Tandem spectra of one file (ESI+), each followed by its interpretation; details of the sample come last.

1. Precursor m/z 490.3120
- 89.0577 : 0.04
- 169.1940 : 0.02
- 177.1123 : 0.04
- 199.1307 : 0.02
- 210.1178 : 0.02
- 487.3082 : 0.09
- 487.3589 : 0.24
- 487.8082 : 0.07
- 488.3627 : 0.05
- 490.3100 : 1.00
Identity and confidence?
Small ions: 169.1940 C12H25+. No formula scored well. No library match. Elutes at 6.3 min.

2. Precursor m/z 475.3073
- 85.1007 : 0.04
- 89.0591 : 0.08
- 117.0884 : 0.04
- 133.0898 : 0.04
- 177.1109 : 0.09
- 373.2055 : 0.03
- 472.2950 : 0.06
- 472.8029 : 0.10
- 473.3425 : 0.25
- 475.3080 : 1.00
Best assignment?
Small ions: 89.0591 C4H9O2+, 85.1007 C6H13+. No formula scored well. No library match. Elutes at 6.3 min.

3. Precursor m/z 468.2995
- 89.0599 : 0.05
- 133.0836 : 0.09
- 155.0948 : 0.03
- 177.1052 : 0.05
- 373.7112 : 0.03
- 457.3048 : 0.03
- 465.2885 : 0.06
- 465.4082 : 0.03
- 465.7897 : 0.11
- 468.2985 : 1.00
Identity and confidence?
Small ions: 89.0599 C4H9O2+. No formula scored well. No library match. Elutes at 6.3 min.
